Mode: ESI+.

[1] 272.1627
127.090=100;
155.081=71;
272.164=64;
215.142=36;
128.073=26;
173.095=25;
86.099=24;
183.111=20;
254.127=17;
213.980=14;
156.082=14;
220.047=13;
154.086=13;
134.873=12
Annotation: Fragments with one fitting formula: 86.099 C5H12N+. Formula: undetermined. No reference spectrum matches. It comes off at 0.6 min.

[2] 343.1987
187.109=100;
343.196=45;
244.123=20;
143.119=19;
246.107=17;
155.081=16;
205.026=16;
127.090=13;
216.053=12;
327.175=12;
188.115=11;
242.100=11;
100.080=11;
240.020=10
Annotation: Formula: undetermined. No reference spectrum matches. It comes off at 0.6 min.

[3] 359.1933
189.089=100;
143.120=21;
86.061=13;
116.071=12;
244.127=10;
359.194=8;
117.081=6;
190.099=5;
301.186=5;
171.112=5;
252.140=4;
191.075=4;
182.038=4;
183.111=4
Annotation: Fragments with one fitting formula: 116.071 C5H10NO2+, 86.061 C4H8NO+. Formula: undetermined. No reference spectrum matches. It comes off at 0.6 min.

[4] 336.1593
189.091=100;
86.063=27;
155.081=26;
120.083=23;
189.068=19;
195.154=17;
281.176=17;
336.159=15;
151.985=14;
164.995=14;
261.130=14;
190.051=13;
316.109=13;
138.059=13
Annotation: Mass differences fit C2H5NO2 to 261.130. Formula: undetermined. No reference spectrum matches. It comes off at 0.7 min.

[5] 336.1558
189.088=100;
336.158=40 C14H23N3NaO5+ (precursor);
120.080=21;
114.057=18 C5H8NO2+;
127.169=15;
198.081=14;
224.998=13;
261.115=13;
143.123=12;
124.041=11 C6H6NO2+;
164.104=11 C5H14N3O3+;
237.033=11;
266.115=11;
305.941=11
Annotation: Best ion formula, uncertain: C14H23N3NaO5+. This ion alone may not settle the call. (p = 0.63). It comes off at 0.8 min.

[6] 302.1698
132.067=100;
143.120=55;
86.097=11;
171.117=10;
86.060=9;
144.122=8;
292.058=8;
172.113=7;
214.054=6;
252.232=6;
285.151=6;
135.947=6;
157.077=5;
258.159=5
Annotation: Fragments with one fitting formula: 86.097 C5H12N+, 86.060 C4H8NO+. Ranked ion formulas (unconfirmed): C13H24N3O5+, score 0.12. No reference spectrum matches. It comes off at 0.8 min.

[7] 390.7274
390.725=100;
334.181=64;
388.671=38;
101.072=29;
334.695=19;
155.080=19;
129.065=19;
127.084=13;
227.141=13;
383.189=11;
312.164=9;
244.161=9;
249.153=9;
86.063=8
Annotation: Fragments with one fitting formula: 101.072 C4H9N2O+, 86.063 C4H8NO+. Formula: undetermined. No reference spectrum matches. It comes off at 1.9 min.

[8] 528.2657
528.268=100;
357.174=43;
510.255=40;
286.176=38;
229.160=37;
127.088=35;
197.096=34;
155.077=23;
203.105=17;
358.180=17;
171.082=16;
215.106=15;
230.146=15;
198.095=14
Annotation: Mass differences fit H2O to 510.255. Formula: undetermined. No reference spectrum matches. It comes off at 2.1 min.

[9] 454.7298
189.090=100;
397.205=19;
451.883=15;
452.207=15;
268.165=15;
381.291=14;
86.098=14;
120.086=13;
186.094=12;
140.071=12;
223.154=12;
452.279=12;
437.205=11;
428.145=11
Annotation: Fragments with one fitting formula: 86.098 C5H12N+. Formula: undetermined. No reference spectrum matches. It comes off at 2.1 min.

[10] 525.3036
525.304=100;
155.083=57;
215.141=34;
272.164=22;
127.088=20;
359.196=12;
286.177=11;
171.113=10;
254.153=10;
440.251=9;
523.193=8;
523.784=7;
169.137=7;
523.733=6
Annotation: Ranked ion formulas (unconfirmed): C30H41N2O6+, score 0.13. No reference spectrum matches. It comes off at 2.3 min.

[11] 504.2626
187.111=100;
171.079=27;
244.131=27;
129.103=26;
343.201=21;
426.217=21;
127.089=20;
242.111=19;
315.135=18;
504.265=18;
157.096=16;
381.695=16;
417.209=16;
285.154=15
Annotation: Mass differences fit C6H6 to 426.217. Fragments with one fitting formula: 127.089 C6H11N2O+. Formula: undetermined. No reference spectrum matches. It comes off at 2.3 min.

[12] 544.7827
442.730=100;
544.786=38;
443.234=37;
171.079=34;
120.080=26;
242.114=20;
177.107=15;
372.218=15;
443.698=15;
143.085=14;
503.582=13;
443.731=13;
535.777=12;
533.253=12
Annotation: Formula: undetermined. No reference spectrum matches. It comes off at 2.3 min.

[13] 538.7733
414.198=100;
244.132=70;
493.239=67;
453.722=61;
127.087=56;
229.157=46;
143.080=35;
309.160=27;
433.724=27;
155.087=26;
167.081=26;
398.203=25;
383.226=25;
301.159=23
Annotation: Formula: undetermined. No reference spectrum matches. It comes off at 2.3 min.

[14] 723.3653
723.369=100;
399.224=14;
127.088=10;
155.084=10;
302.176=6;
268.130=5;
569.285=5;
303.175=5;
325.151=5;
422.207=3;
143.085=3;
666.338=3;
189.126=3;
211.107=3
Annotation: Formula: undetermined. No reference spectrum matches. It comes off at 2.4 min.

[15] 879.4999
440.256=100;
441.261=35;
294.218=20;
206.120=19 C12H16NO2+;
147.045=7 C9H7O2+;
442.262=5;
277.195=4;
295.226=4;
276.211=3;
223.145=2;
423.228=2;
207.119=2;
391.197=2;
292.200=1
Annotation: Best ion formula, uncertain: C50H67N6O8+. (p = 0.89). It comes off at 2.7 min.

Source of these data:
Source: Homo sapiens
Acquired on: impact
Study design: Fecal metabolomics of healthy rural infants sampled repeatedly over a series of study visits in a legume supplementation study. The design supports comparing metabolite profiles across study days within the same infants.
Extract: ethanol-water (9:1)
Time: day 2
Method: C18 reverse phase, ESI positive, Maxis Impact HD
Material: feces
Clinical group: healthy
Data set: Malawi Legume Study
Repository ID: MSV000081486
